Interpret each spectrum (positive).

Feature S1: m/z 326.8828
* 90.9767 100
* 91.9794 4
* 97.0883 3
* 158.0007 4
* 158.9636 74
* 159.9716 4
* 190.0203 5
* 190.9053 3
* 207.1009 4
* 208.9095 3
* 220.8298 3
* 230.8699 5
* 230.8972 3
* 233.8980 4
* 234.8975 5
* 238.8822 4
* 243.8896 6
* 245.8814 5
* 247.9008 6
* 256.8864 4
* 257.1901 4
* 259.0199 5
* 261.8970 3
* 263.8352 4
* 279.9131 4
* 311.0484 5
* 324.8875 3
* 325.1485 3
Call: Likely inorganic or metal-containing ion. Retention 556 s.

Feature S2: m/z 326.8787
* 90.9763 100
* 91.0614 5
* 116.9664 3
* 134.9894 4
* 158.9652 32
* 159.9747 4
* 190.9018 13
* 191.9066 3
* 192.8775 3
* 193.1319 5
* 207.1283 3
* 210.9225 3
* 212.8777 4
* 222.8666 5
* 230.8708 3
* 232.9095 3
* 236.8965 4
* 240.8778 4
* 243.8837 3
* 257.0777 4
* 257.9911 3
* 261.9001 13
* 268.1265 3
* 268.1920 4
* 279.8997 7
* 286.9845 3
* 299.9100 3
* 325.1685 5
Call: Probably not a sample metabolite as such: salt cluster ion, C2H6O6Cl2Na4K+. Retention 557 s.

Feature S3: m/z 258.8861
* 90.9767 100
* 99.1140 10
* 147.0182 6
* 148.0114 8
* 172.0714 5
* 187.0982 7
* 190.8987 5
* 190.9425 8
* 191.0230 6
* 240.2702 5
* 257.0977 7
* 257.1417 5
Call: Likely inorganic or metal-containing ion. Retention 560 s.

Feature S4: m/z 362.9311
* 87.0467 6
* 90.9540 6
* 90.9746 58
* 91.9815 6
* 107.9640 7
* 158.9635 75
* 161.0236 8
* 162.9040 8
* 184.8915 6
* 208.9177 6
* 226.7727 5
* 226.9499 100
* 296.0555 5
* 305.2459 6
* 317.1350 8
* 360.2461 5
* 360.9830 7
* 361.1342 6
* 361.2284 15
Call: Likely inorganic or metal-containing ion. A better scan would help confirm this. Retention 560 s.

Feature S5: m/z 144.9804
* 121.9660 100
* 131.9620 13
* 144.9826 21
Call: Likely inorganic or metal-containing ion. A better scan would help confirm this. Retention 560 s.

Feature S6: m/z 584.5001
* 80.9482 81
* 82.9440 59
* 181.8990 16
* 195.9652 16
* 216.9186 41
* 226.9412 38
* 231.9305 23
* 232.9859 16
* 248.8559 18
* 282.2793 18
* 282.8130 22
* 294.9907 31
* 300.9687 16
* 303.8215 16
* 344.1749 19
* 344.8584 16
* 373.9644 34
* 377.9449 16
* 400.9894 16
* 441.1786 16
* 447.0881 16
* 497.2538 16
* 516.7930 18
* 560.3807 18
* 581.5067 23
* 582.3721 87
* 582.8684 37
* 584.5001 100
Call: Ion formula probably C36H67NNaO3+. Another ion of the same compound would help confirm this. Much of the strong signal is not assigned to this ion. Retention 560 s.

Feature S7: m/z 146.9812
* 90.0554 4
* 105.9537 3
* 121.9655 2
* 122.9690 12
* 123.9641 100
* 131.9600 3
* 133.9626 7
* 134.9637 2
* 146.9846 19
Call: Likely inorganic or metal-containing ion. Retention 562 s.

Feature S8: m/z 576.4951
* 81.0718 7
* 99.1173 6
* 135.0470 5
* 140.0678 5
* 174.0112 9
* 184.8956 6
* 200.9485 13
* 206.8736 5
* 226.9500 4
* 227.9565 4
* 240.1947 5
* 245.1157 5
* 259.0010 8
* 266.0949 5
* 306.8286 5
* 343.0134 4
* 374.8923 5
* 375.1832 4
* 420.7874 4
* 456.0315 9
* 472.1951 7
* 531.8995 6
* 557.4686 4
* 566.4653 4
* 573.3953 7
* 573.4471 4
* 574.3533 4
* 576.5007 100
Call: The ion is C34H67NNaO4+. Another ion of the same compound would help confirm this. Retention 564 s.

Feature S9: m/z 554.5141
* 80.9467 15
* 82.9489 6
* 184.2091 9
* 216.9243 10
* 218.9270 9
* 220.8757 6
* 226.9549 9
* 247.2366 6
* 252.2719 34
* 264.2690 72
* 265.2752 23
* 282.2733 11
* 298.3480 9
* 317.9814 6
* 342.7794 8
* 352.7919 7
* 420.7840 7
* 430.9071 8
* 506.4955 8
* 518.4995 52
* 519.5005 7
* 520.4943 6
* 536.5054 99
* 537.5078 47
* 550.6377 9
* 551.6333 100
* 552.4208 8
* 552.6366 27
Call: The ion is C34H68NO4+. Retention 565 s.

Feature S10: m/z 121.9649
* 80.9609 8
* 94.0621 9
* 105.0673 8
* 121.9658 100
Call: Likely inorganic or metal-containing ion. A better scan would help confirm this. Retention 568 s.

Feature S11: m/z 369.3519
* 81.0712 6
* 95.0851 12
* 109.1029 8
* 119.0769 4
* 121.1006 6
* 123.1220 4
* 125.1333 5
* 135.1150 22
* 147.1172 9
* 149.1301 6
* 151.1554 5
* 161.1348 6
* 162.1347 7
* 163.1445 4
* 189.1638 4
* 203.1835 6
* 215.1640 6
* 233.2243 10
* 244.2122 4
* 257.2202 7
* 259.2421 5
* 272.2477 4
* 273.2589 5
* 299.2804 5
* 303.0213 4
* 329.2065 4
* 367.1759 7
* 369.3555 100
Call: Ion formula probably C27H45+. Retention 568 s.

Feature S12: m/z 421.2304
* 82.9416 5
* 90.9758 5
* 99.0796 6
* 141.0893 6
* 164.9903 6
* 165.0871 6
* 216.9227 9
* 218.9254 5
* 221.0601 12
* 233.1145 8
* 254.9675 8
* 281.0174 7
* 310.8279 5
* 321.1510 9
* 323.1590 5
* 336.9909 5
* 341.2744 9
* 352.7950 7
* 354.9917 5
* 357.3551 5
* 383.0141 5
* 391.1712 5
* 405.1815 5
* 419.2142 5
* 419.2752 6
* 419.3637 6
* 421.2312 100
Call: Ion formula probably C18H39NaO7P+. A better scan would help confirm this. Retention 568 s.

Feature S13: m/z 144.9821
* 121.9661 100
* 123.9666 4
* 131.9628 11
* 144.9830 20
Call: Likely inorganic or metal-containing ion. Retention 571 s.

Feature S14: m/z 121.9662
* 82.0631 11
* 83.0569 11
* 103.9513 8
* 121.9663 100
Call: Likely inorganic or metal-containing ion. A better scan would help confirm this. Retention 578 s.

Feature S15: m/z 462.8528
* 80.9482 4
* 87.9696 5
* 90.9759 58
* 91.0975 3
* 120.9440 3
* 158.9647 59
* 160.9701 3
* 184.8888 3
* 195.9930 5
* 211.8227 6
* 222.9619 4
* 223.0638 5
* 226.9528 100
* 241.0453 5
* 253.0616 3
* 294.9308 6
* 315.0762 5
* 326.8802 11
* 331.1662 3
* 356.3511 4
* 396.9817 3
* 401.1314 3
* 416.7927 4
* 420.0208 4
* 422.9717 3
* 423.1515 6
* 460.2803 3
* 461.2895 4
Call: Likely inorganic or metal-containing ion. Retention 579 s.

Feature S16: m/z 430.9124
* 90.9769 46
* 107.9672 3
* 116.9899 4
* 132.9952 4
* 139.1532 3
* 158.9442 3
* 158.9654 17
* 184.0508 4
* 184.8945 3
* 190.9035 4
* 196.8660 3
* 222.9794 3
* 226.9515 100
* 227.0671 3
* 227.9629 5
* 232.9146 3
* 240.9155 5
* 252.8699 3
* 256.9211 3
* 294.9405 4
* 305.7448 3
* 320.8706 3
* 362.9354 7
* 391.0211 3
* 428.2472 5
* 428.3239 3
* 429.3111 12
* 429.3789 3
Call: Likely inorganic or metal-containing ion. Retention 579 s.

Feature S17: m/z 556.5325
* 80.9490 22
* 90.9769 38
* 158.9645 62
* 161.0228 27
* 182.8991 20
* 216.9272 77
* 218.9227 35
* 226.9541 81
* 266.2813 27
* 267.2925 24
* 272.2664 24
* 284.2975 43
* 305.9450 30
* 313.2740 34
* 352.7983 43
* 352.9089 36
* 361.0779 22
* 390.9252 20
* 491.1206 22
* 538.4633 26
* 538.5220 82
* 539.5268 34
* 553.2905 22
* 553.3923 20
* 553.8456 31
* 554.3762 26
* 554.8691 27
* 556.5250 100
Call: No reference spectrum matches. Formula: undetermined. Mass differences fit H2O to 538.5220. Retention 580 s.

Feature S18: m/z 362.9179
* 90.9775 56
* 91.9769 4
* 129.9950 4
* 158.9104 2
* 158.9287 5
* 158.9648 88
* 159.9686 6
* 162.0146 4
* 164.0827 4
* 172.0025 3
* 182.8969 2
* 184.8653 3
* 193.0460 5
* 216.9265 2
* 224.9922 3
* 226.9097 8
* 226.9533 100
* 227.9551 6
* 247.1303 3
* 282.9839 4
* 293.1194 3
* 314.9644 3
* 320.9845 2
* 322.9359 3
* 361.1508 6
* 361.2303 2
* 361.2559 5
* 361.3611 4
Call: Likely inorganic or metal-containing ion. Retention 581 s.

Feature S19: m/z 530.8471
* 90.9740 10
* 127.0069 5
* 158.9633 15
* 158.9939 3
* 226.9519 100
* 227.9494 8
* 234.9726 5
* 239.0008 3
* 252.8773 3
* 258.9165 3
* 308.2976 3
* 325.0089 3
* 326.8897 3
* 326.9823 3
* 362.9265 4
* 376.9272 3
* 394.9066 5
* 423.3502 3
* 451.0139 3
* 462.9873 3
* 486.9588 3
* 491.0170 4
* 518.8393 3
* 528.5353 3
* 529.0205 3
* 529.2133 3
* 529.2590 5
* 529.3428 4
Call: Likely inorganic or metal-containing ion. A better scan would help confirm this. Retention 581 s.

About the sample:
Organism or sample type: Homo sapiens
MS platform: impact
Time: day 12
Extract: ethanol-water (9:1)
Clinical group: healthy
Method: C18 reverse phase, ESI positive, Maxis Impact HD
Material: feces
Study: Malawi Legume Study
Tags: Stool, metabolomics
